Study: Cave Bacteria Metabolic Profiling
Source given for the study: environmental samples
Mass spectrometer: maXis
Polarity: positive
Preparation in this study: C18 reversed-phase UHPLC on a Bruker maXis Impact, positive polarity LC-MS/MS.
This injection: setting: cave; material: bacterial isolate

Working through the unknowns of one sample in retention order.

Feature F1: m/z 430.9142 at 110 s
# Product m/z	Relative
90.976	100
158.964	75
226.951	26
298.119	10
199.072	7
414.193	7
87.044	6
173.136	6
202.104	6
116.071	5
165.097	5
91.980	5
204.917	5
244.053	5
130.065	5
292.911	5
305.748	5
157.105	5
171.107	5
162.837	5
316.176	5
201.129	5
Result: Likely inorganic or metal-containing ion. A better scan would help confirm this.

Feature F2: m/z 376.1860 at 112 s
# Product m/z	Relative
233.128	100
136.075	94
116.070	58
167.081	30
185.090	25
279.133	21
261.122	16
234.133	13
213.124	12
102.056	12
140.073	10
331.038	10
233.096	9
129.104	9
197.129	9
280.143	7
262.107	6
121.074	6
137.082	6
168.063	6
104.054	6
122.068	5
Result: [M+H]+ of C19H25N3O5; a weak lead is Pro-Tyr-Pro, O=C(NC(Cc1ccc(O)cc1)C(=O)N1CCCC1C(=O)O)C1CCCN1 or something close to it.
Ranked candidates for C19H25N3O5 [M+H]+: 57% Pro-Tyr-Pro, O=C(NC(Cc1ccc(O)cc1)C(=O)N1CCCC1C(=O)O)C1CCCN1; 8% Tyr-Pro-Pro, NC(Cc1ccc(O)cc1)C(=O)N1CCCC1C(=O)N1CCCC1C(=O)O; 35% other
Fragment ions: 280.143 = C17H18N3O+ (C2H8O4 lost); 279.133 = C14H19N2O4+ (C5H7NO lost); 262.107 = C14H16NO4+; 261.122 = C14H17N2O3+; 233.128 = C13H17N2O2+; 233.096 = C17H13O+; 213.124 = C10H17N2O3+; 197.129 = C10H17N2O2+; 168.063 = C3H10N3O5+; 167.081 = C8H11N2O2+; 137.082 = C5H13O4+; 136.075 = C8H10NO+; 129.104 = C6H13N2O+; 121.074 = C7H9N2+; 116.070 = C5H10NO2+; 102.056 = C4H8NO2+

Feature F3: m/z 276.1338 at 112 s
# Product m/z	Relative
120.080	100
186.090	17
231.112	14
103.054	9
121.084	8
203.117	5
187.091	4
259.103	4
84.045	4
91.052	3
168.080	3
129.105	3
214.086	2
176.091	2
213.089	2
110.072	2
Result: [M+H]+ of C14H17N3O3; a weak lead is Cyclo(S-Phe-S-Gln), NC(=O)CCC1NC(=O)C(Cc2ccccc2)NC1=O or something close to it.
Ranked candidates for C14H17N3O3 [M+H]+: 64% Cyclo(S-Phe-S-Gln), NC(=O)CCC1NC(=O)C(Cc2ccccc2)NC1=O; 36% other
Fragment ions: 231.112 = C13H15N2O2+ (CH3NO lost); 203.117 = C12H15N2O+ (C2H3NO2 lost); 186.090 = C12H12NO+ (C2H6N2O2 lost); 120.080 = C8H10N+; 103.054 = C8H7+

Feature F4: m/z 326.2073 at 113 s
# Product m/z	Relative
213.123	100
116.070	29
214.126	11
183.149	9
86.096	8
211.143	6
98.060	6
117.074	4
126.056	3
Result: [M+H]+ of C16H27N3O4; a weak lead is Ile-Pro-Pro, CCC(C)C(N)C(=O)N1CCCC1C(=O)N1CCCC1C(=O)O or something close to it. Class: Polypeptides.
Ranked candidates for C16H27N3O4 [M+H]+: 34% Ile-Pro-Pro, CCC(C)C(N)C(=O)N1CCCC1C(=O)N1CCCC1C(=O)O; 30% Leu-Pro-Pro, CC(C)CC(N)C(=O)N1CCCC1C(=O)N1CCCC1C(=O)O; 36% other
Fragment ions: 213.123 = C10H17N2O3+; 211.143 = C11H19N2O2+; 183.149 = C10H19N2O+; 116.070 = C5H10NO2+; 98.060 = C5H8NO+; 86.096 = C5H12N+

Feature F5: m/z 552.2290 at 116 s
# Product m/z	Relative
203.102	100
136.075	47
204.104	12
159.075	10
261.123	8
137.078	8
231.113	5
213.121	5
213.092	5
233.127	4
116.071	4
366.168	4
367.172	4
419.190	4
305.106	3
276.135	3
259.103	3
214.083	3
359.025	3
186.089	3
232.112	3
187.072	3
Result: [M+H]+ of C24H33N5O10; a weak lead is CC(NC(=O)C(N)CC(=O)O)C(=O)NC(Cc1ccc(O)cc1)C(=O)N1CCCC1C(=O)NC(CO)C(=O)O or something close to it. Class: Polypeptides.
Ranked candidates for C24H33N5O10 [M+H]+: 52% CC(NC(=O)C(N)CC(=O)O)C(=O)NC(Cc1ccc(O)cc1)C(=O)N1CCCC1C(=O)NC(CO)C(=O)O; 48% other
Fragment ions: 261.123 = C14H17N2O3+; 231.113 = C13H15N2O2+; 213.092 = C14H13O2+; 203.102 = C8H15N2O4+; 136.075 = C8H10NO+; 116.071 = C5H10NO2+

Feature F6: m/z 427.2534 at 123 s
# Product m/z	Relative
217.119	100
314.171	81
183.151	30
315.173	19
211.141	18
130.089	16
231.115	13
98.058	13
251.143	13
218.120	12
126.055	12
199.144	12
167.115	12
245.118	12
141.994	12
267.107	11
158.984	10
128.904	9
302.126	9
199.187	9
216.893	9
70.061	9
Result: Ion formula probably C20H35N4O6+.
Fragment ions: 314.171 = C14H24N3O5+; 267.107 = C11H15N4O4+; 251.143 = C18H19O+; 217.119 = C9H17N2O4+; 211.141 = C6H19N4O4+; 199.144 = C10H19N2O2+; 183.151 = C10H19N2O+; 167.115 = C4H15N4O3+; 126.055 = C6H8NO2+

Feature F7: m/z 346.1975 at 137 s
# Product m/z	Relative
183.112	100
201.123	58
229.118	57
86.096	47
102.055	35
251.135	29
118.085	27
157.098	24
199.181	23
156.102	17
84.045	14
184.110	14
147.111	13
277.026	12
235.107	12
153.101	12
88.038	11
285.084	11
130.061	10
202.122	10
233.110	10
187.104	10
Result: Likely formula C15H27N3O6 ([M+H]+, ion C15H28N3O6+). A better scan would help confirm this.
Ranked candidates for C15H27N3O6 [M+H]+: 30% Glu-Val-Val, CC(C)C(NC(=O)C(NC(=O)C(N)CCC(=O)O)C(C)C)C(=O)O; 70% other
Fragment ions: 235.107 = C12H15N2O3+; 229.118 = C10H17N2O4+; 202.122 = C13H16NO+; 201.123 = C9H17N2O3+; 199.181 = C11H23N2O+; 183.112 = C9H15N2O2+; 157.098 = C7H13N2O2+; 156.102 = C8H14NO2+; 153.101 = C8H13N2O+; 147.111 = C6H15N2O2+; 130.061 = C4H8N3O2+; 118.085 = C5H12NO2+; 102.055 = C4H8NO2+; 88.038 = C3H6NO2+; 86.096 = C5H12N+; 84.045 = C4H6NO+

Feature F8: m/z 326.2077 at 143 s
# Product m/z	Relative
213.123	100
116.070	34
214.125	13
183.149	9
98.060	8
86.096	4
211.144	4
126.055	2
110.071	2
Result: [M+H]+ of C16H27N3O4; a weak lead is Ile-Pro-Pro, CCC(C)C(N)C(=O)N1CCCC1C(=O)N1CCCC1C(=O)O or something close to it.
Ranked candidates for C16H27N3O4 [M+H]+: 38% Ile-Pro-Pro, CCC(C)C(N)C(=O)N1CCCC1C(=O)N1CCCC1C(=O)O; 30% Leu-Pro-Pro, CC(C)CC(N)C(=O)N1CCCC1C(=O)N1CCCC1C(=O)O; 32% other
Fragment ions: 213.123 = C10H17N2O3+; 183.149 = C10H19N2O+; 116.070 = C5H10NO2+; 98.060 = C5H8NO+; 86.096 = C5H12N+

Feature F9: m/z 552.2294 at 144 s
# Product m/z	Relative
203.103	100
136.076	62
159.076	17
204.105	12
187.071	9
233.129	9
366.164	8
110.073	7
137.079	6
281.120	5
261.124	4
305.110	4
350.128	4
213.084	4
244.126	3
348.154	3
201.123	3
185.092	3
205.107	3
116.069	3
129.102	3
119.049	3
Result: [M+H]+ of C24H33N5O10; a weak lead is CC(NC(=O)C(N)CC(=O)O)C(=O)NC(Cc1ccc(O)cc1)C(=O)N1CCCC1C(=O)NC(CO)C(=O)O or something close to it.
Ranked candidates for C24H33N5O10 [M+H]+: 52% CC(NC(=O)C(N)CC(=O)O)C(=O)NC(Cc1ccc(O)cc1)C(=O)N1CCCC1C(=O)NC(CO)C(=O)O; 48% other
Fragment ions: 305.110 = C10H17N4O7+; 261.124 = C14H17N2O3+; 233.129 = C13H17N2O2+; 203.103 = C8H15N2O4+; 187.071 = C7H11N2O4+; 159.076 = C6H11N2O3+; 136.076 = C8H10NO+

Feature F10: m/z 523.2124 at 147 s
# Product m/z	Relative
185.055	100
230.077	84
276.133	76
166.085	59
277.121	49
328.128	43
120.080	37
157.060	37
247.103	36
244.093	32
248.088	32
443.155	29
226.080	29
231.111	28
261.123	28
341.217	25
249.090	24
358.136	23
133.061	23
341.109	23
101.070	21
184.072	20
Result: Likely formula C22H30N6O9 ([M+H]+, ion C22H31N6O9+).
Ranked candidates for C22H30N6O9 [M+H]+: 20% NC(=O)CCC(NC(=O)C(CC(=O)O)NC(=O)C(N)CC(N)=O)C(=O)NC(Cc1ccccc1)C(=O)O (in silico); 80% other
Fragment ions: 358.136 = C13H20N5O7+; 261.123 = C14H17N2O3+; 248.088 = C8H14N3O6+; 247.103 = C8H15N4O5+; 244.093 = C9H14N3O5+; 230.077 = C8H12N3O5+; 185.055 = C7H9N2O4+; 184.072 = C7H10N3O3+; 157.060 = C6H9N2O3+; 133.061 = C4H9N2O3+; 120.080 = C8H10N+

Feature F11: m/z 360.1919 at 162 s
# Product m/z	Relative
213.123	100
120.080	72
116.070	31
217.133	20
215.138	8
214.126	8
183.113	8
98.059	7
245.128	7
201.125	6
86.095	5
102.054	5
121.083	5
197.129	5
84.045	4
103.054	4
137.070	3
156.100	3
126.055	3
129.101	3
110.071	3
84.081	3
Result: [M+H]+ of C19H25N3O4; probably Phe-Pro-Pro, NC(Cc1ccccc1)C(=O)N1CCCC1C(=O)N1CCCC1C(=O)O or a near isomer.
Ranked candidates for C19H25N3O4 [M+H]+: 74% Phe-Pro-Pro, NC(Cc1ccccc1)C(=O)N1CCCC1C(=O)N1CCCC1C(=O)O; 26% other
Fragment ions: 245.128 = C14H17N2O2+; 217.133 = C13H17N2O+; 215.138 = C10H19N2O3+; 213.123 = C10H17N2O3+; 201.125 = C9H17N2O3+; 197.129 = C10H17N2O2+; 183.113 = C9H15N2O2+; 120.080 = C8H10N+; 116.070 = C5H10NO2+; 102.054 = C4H8NO2+; 98.059 = C5H8NO+; 86.095 = C5H12N+

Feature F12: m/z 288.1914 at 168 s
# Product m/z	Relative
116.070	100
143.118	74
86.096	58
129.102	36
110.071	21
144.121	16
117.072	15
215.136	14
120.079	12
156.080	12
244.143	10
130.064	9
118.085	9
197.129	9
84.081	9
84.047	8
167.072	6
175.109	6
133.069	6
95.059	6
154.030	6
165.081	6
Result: Likely formula C13H25N3O4 ([M+H]+, ion C13H26N3O4+). A better scan would help confirm this.
Ranked candidates for C13H25N3O4 [M+H]+: 13% Ile-Gly-Val, CCC(C)C(N)C(=O)NCC(=O)NC(C(=O)O)C(C)C; 87% other
Fragment ions: 197.129 = C10H17N2O2+ (C3H9NO2 lost); 175.109 = C7H15N2O3+; 156.080 = C11H10N+; 143.118 = C7H15N2O+; 130.064 = C9H8N+; 129.102 = C6H13N2O+; 118.085 = C5H12NO2+; 116.070 = C5H10NO2+; 110.071 = C5H8N3+; 95.059 = C5H7N2+; 86.096 = C5H12N+; 84.081 = C5H10N+

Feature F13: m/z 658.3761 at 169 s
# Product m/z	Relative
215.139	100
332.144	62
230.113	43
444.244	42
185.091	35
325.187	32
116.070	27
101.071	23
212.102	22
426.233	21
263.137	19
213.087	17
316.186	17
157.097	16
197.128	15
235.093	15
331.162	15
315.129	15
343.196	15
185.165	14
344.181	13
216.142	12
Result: Ion formula probably C29H52N7O10+.
Fragment ions: 215.139 = C10H19N2O3+; 212.102 = C9H14N3O3+; 197.128 = C10H17N2O2+; 185.165 = C10H21N2O+; 185.091 = C8H13N2O3+; 157.097 = C7H13N2O2+; 101.071 = C4H9N2O+

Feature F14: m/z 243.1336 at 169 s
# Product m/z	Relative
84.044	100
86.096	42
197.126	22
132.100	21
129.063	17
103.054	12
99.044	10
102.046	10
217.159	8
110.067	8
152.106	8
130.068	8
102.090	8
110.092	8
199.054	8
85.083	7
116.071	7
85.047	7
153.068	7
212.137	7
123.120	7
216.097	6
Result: Ion formula probably C11H19N2O4+.
Ranked candidates for C11H18N2O4 [M+H]+: 20% Pyroglutamylleucine, CC(C)CC(NC(=O)C1CCC(=O)N1)C(=O)O; 4% PyroglutamylIsoleucine, CCC(C)C(NC(=O)C1CCC(=O)N1)C(=O)O; 76% other
Fragment ions: 153.068 = C7H9N2O2+ (C4H10O2 lost); 152.106 = C9H14NO+ (C2H5NO3 lost); 132.100 = C6H14NO2+; 116.071 = C5H10NO2+; 103.054 = C8H7+; 102.090 = C5H12NO+; 99.044 = C5H7O2+; 86.096 = C5H12N+; 84.044 = C4H6NO+

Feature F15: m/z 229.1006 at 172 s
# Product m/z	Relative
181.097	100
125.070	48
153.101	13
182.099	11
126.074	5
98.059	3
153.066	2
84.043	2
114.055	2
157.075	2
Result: [M+H]+ of C10H16N2O2S; a weak lead is cyclo(methionylpropyl), CSCCC1NC(=O)C2CCCN2C1=O or something close to it.
Ranked candidates for C10H16N2O2S [M+H]+: 58% cyclo(methionylpropyl), CSCCC1NC(=O)C2CCCN2C1=O; 42% other
Fragment ions: 181.097 = C9H13N2O2+ (CH4S lost); 153.101 = C8H13N2O+ (C2H4OS lost); 125.070 = C6H9N2O+

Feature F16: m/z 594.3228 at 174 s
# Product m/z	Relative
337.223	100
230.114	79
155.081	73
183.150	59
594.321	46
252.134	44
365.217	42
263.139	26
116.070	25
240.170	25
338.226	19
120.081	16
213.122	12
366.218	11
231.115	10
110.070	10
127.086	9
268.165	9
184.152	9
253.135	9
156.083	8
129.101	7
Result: [M+H]+ of C27H43N7O8; a weak lead is CCC(C)C(NC(=O)C1CCCN1C(=O)CNC(=O)C1CCCN1)C(=O)N1CCCC1C(=O)NC(CC(N)=O)C(=O)O or something close to it.
Ranked candidates for C27H43N7O8 [M+H]+: 66% CCC(C)C(NC(=O)C1CCCN1C(=O)CNC(=O)C1CCCN1)C(=O)N1CCCC1C(=O)NC(CC(N)=O)C(=O)O; 4% CC(C)CC(NC(=O)C1CCCN1C(=O)CNC(=O)C1CCCN1)C(=O)N1CCCC1C(=O)NC(CC(N)=O)C(=O)O (in silico); 30% other
Fragment ions: 594.321 = C27H44N7O8+ precursor; 268.165 = C13H22N3O3+; 263.139 = C14H19N2O3+; 252.134 = C12H18N3O3+; 240.170 = C12H22N3O2+; 183.150 = C10H19N2O+; 155.081 = C7H11N2O2+; 129.101 = C6H13N2O+; 127.086 = C6H11N2O+; 120.081 = C8H10N+; 116.070 = C5H10NO2+; 110.070 = C5H8N3+

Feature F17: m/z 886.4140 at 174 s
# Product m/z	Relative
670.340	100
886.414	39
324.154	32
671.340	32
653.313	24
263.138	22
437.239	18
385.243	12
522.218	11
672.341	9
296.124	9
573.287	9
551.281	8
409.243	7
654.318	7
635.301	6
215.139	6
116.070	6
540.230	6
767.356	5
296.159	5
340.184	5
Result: Likely formula C37H59N9O16 ([M+H]+, ion C37H60N9O16+).
Fragment ions: 886.414 = C37H60N9O16+ precursor; 767.356 = C33H51N8O13+

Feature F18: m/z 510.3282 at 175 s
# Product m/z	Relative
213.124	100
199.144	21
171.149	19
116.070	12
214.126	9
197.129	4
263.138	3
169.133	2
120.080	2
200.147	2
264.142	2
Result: [M+H]+ of C25H43N5O6; probably CC(C)C(N)C(=O)NC(C(=O)NC(C(=O)N1CCCC1C(=O)N1CCCC1C(=O)O)C(C)C)C(C)C or a near isomer.
Ranked candidates for C25H43N5O6 [M+H]+: 78% CC(C)C(N)C(=O)NC(C(=O)NC(C(=O)N1CCCC1C(=O)N1CCCC1C(=O)O)C(C)C)C(C)C; 22% other
Fragment ions: 213.124 = C10H17N2O3+; 199.144 = C10H19N2O2+; 171.149 = C9H19N2O+; 116.070 = C5H10NO2+

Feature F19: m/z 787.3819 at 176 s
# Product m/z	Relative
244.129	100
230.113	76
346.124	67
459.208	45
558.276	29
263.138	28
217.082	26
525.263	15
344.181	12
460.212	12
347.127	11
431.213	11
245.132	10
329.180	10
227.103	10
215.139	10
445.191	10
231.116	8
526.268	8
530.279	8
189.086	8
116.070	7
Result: Ion formula probably C33H55N8O14+. A better scan would help confirm this.
Fragment ions: 116.070 = C5H10NO2+

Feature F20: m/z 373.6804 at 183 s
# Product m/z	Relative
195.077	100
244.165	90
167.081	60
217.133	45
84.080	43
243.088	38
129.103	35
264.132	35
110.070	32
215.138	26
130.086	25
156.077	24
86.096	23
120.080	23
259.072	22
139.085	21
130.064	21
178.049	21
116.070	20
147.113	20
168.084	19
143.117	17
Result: Fragments with one fitting formula: 116.070 C5H10NO2+, 86.096 C5H12N+, 84.080 C5H10N+. Possible markers: 86.096 (leucine or isoleucine immonium), 84.080 (lysine or pipecolate immonium).

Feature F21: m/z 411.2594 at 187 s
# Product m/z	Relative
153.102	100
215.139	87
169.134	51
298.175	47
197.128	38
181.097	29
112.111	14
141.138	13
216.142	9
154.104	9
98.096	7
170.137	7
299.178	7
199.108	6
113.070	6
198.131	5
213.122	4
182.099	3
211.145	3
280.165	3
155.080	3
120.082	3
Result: Likely formula C20H34N4O5 ([M+H]+, ion C20H35N4O5+).
Fragment ions: 298.175 = C14H24N3O4+; 215.139 = C10H19N2O3+; 199.108 = C9H15N2O3+; 197.128 = C10H17N2O2+; 181.097 = C9H13N2O2+; 169.134 = C9H17N2O+; 153.102 = C8H13N2O+; 141.138 = C8H17N2+; 113.070 = C5H9N2O+; 112.111 = C7H14N+; 98.096 = C6H12N+

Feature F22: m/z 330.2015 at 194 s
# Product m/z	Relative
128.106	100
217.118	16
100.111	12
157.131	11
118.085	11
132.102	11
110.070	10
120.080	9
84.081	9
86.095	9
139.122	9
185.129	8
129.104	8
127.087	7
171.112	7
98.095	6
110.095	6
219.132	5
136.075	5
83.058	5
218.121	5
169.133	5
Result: Ion formula probably C15H28N3O5+.
Fragment ions: 219.132 = C9H19N2O4+; 217.118 = C9H17N2O4+; 185.129 = C9H17N2O2+; 171.112 = C8H15N2O2+; 169.133 = C9H17N2O+; 139.122 = C8H15N2+; 136.075 = C8H10NO+; 132.102 = C6H14NO2+; 129.104 = C6H13N2O+; 128.106 = C7H14NO+; 127.087 = C6H11N2O+; 120.080 = C8H10N+; 118.085 = C5H12NO2+; 110.095 = C7H12N+; 110.070 = C5H8N3+; 100.111 = C6H14N+; 98.095 = C6H12N+; 86.095 = C5H12N+; 84.081 = C5H10N+
